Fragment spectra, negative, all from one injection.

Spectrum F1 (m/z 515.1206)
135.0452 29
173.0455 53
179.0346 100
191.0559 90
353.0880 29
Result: Likely 3,4-di-O-caffeoylquinic acid, O=C(C=Cc1ccc(O)c(O)c1)OC1CC(O)(C(=O)O)CC(O)C1OC(=O)C=Cc1ccc(O)c(O)c1 (C25H24O12, [M-H]-). Retention time: 313 s. Collision energy 30.
Candidates for C25H24O12 [M-H]-, with the chance of each: 3,4-di-O-caffeoylquinic acid, O=C(C=Cc1ccc(O)c(O)c1)OC1CC(O)(C(=O)O)CC(O)C1OC(=O)C=Cc1ccc(O)c(O)c1, p=0.70; Isochlorogenic acid A, O=C(C=Cc1ccc(O)c(O)c1)OC1CC(O)(C(=O)O)CC(OC(=O)C=Cc2ccc(O)c(O)c2)C1O, p=0.05; something else, p=0.25
Fragment ions: 353.0880 C16H17O9-; 191.0559 C7H11O6- quinate; 179.0346 C9H7O4- caffeate; 173.0455 C7H9O5-; 135.0452 C8H7O2- (piece *C=Cc1ccc(O)c(O)c1)

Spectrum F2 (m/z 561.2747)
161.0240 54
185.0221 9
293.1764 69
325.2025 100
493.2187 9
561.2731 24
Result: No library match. Tentative formulas, best first: C30H42ClN2O6- 0.27. The spectrum may be mixed. Retention time: 315 s. Collision energy 30.

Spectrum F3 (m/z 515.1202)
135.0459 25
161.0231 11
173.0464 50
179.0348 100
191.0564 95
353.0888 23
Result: Likely 3,4-di-O-caffeoylquinic acid, O=C(C=Cc1ccc(O)c(O)c1)OC1CC(O)(C(=O)O)CC(O)C1OC(=O)C=Cc1ccc(O)c(O)c1 (C25H24O12, [M-H]-). Retention time: 323 s. Collision energy 30.
Candidates for C25H24O12 [M-H]-, with the chance of each: 3,4-di-O-caffeoylquinic acid, O=C(C=Cc1ccc(O)c(O)c1)OC1CC(O)(C(=O)O)CC(O)C1OC(=O)C=Cc1ccc(O)c(O)c1, p=0.70; Isochlorogenic acid A, O=C(C=Cc1ccc(O)c(O)c1)OC1CC(O)(C(=O)O)CC(OC(=O)C=Cc2ccc(O)c(O)c2)C1O, p=0.05; something else, p=0.25
Fragment ions: 191.0564 C7H11O6- quinate; 179.0348 C9H7O4- caffeate; 135.0459 C8H7O2- (piece *C=Cc1ccc(O)c(O)c1)

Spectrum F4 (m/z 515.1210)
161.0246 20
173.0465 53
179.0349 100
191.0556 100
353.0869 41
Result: Likely 3,4-di-O-caffeoylquinic acid, O=C(C=Cc1ccc(O)c(O)c1)OC1CC(O)(C(=O)O)CC(O)C1OC(=O)C=Cc1ccc(O)c(O)c1 (C25H24O12, [M-H]-). Class: Organooxygen compounds. Retention time: 334 s. Collision energy 30.
Candidates for C25H24O12 [M-H]-, with the chance of each: 3,4-di-O-caffeoylquinic acid, O=C(C=Cc1ccc(O)c(O)c1)OC1CC(O)(C(=O)O)CC(O)C1OC(=O)C=Cc1ccc(O)c(O)c1, p=0.70; Isochlorogenic acid A, O=C(C=Cc1ccc(O)c(O)c1)OC1CC(O)(C(=O)O)CC(OC(=O)C=Cc2ccc(O)c(O)c2)C1O, p=0.05; something else, p=0.25
Fragment ions: 353.0869 C16H17O9-; 191.0556 C7H11O6- quinate; 179.0349 C9H7O4- caffeate; 161.0246 C9H5O3- (piece *C(=O)C=Cc1ccc(O)c(O)c1)

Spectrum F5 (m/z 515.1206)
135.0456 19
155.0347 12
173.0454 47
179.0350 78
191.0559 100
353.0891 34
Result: Likely 3,4-di-O-caffeoylquinic acid, O=C(C=Cc1ccc(O)c(O)c1)OC1CC(O)(C(=O)O)CC(O)C1OC(=O)C=Cc1ccc(O)c(O)c1 (C25H24O12, [M-H]-). Retention time: 344 s. Collision energy 30.
Candidates for C25H24O12 [M-H]-, with the chance of each: 3,4-di-O-caffeoylquinic acid, O=C(C=Cc1ccc(O)c(O)c1)OC1CC(O)(C(=O)O)CC(O)C1OC(=O)C=Cc1ccc(O)c(O)c1, p=0.70; Isochlorogenic acid A, O=C(C=Cc1ccc(O)c(O)c1)OC1CC(O)(C(=O)O)CC(OC(=O)C=Cc2ccc(O)c(O)c2)C1O, p=0.05; something else, p=0.25
Fragment ions: 191.0559 C7H11O6- quinate; 179.0350 C9H7O4- caffeate; 173.0454 C7H9O5-; 155.0347 C7H7O4-; 135.0456 C8H7O2- (piece *C=Cc1ccc(O)c(O)c1)

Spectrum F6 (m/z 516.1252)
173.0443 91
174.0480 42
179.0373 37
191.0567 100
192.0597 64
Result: Tentative composition C25H23O12-. The selected precursor is its M+1 isotope peak. Retention time: 346 s. Collision energy 30.

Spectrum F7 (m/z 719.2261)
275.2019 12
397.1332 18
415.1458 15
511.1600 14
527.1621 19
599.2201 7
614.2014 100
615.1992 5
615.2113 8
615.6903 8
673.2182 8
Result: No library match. Tentative formulas, best first: C40H35N2O11- 0.46. Retention time: 369 s. Collision energy 30.

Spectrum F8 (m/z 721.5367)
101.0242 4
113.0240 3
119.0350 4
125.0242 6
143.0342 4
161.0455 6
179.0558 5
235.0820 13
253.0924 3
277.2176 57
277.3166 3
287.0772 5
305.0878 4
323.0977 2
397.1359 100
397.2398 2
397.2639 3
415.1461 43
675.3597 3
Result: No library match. No confident formula. By mass alone: 161.0455 C6H9O5-, 125.0242 C6H5O3-. The spectrum may be mixed. Retention time: 370 s. Collision energy 30.

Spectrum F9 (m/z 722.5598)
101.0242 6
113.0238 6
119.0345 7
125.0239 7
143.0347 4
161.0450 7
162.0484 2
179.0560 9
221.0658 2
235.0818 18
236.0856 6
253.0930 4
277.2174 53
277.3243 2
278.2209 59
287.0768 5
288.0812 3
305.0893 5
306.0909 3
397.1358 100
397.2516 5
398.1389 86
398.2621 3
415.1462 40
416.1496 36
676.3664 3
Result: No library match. No confident formula. By mass alone: 125.0239 C6H5O3-, 113.0238 C5H5O3-, 101.0242 C4H5O3-. The spectrum may be mixed. Retention time: 375 s. Collision energy 30.

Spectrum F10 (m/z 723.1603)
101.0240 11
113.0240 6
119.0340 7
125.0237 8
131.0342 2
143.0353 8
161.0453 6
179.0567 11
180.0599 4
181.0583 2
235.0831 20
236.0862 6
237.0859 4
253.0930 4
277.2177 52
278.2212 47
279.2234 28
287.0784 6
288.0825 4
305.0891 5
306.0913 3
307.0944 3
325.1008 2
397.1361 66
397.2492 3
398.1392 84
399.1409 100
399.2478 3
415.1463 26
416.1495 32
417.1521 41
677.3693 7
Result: Likely multiply charged ion. Another ion of the same compound would help confirm this. The spectrum may be mixed. Retention time: 376 s. Collision energy 30.

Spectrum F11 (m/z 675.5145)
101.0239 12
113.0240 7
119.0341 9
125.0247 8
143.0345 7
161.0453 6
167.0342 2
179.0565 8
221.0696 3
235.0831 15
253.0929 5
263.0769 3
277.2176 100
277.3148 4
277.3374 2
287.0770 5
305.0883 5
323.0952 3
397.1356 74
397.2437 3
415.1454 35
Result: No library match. No confident formula. By mass alone: 161.0453 C6H9O5-, 125.0247 C6H5O3-, 113.0240 C5H5O3-, 101.0239 C4H5O3-. The spectrum may be mixed. Retention time: 377 s. Collision energy 30.

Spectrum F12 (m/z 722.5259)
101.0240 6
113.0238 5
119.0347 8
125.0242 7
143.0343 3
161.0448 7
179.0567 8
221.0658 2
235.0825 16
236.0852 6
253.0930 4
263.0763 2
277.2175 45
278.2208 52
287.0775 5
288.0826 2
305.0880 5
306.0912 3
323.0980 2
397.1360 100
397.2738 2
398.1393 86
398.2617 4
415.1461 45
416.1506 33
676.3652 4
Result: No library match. No confident formula. By mass alone: 125.0242 C6H5O3-, 119.0347 C4H7O4-, 101.0240 C4H5O3-. The spectrum may be mixed. Retention time: 378 s. Collision energy 30.

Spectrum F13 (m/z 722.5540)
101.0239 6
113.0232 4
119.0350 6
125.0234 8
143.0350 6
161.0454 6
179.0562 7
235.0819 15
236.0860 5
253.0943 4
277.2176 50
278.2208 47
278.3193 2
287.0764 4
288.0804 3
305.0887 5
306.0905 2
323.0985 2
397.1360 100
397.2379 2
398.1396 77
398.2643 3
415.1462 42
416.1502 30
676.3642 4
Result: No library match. No confident formula. By mass alone: 161.0454 C6H9O5-, 143.0350 C6H7O4-, 119.0350 C4H7O4-, 101.0239 C4H5O3-. The spectrum may be mixed. Retention time: 385 s. Collision energy 30.

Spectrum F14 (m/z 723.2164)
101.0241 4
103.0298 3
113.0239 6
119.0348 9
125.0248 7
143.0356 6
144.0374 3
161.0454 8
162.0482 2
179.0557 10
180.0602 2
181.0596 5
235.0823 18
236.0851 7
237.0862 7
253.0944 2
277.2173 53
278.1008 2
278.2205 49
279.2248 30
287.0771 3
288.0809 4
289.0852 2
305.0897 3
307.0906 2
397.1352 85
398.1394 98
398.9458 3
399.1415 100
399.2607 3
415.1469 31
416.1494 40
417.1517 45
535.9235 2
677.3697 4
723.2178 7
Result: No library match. No confident formula. By mass alone: 161.0454 C6H9O5-, 125.0248 C6H5O3-, 119.0348 C4H7O4-, 113.0239 C5H5O3-. The spectrum may be mixed. Retention time: 385 s. Collision energy 30.

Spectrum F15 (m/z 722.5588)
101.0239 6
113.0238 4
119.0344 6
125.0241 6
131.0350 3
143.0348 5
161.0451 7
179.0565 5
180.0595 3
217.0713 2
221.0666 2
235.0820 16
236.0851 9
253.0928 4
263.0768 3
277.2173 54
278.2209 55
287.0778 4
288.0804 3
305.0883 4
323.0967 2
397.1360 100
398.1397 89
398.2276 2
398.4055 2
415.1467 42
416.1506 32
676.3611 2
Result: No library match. No confident formula. By mass alone: 125.0241 C6H5O3-, 101.0239 C4H5O3-. The spectrum may be mixed. Retention time: 386 s. Collision energy 30.

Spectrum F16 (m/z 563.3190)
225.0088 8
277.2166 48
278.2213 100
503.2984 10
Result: Tentative composition C27H49NO9P-. The selected precursor is its M+1 isotope peak. The spectrum may be mixed. Retention time: 395 s. Collision energy 30.

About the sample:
Organism or sample type: Ipomoea batatas
Mass spectrometer: Shimadzu LCMS-9030
Study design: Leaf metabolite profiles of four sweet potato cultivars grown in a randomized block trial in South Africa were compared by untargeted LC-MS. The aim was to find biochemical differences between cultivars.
Run details: method: reversed-phase C18, negative mode, Shimadzu LCMS-9030 qTOF; strain: Bellevue; extract: 80% methanol; material: leaves; number: 1
Data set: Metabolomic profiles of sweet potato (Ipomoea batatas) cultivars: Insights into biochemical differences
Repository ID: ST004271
